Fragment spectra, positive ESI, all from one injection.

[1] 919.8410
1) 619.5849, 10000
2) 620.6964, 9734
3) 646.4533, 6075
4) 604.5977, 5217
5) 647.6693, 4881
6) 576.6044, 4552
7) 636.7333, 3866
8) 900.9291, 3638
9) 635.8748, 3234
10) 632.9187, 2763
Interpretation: Ion formula probably C57H111N2O6+. Another ion of the same compound would help confirm this. Retention time: 28.6 min.

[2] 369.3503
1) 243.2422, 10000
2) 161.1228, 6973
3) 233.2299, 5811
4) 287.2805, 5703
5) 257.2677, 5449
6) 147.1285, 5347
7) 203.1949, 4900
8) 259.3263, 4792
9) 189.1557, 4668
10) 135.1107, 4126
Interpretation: Ion formula probably C27H45+. A better scan would help confirm this. Much of the strong signal is not assigned to this ion. Retention time: 28.7 min.

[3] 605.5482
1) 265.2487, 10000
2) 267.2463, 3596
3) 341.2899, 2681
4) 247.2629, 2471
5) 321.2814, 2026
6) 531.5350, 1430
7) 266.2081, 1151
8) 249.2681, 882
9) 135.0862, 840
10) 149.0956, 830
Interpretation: Ion formula probably C39H73O4+. A better scan would help confirm this. Retention time: 28.7 min.

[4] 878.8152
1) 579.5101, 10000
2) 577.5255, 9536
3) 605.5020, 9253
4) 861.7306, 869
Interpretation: Ion formula C55H108NO6+; adduct and structure open. Much of the strong signal is not assigned to this ion. Retention time: 28.7 min.

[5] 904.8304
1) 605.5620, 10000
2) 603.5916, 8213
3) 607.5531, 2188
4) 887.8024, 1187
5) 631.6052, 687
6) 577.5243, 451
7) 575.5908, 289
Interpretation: Ion formula C57H110NO6+; adduct and structure open. Retention time: 28.7 min.

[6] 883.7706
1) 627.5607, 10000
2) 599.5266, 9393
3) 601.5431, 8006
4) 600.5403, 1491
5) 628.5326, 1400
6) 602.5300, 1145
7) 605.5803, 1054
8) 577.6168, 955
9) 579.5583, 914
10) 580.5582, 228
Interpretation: Ion formula C55H104NaO6+; adduct and structure open. A better scan would help confirm this. Retention time: 28.7 min.

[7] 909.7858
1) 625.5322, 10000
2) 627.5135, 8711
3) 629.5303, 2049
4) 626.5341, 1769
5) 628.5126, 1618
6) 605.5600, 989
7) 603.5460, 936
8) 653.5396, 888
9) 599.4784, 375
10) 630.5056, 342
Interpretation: Ion formula C57H106NaO6+; adduct and structure open. A better scan would help confirm this. Retention time: 28.7 min.

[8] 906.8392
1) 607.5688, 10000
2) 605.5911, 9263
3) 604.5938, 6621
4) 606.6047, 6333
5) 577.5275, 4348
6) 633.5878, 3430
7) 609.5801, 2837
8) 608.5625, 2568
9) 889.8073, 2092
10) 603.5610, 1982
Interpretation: Ion formula probably C57H110NO6+. What was isolated is the M+2 isotope of that ion. Retention time: 28.8 min.

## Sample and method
Source: Homo sapiens
MS platform: LTQ Velos ETD
Sample: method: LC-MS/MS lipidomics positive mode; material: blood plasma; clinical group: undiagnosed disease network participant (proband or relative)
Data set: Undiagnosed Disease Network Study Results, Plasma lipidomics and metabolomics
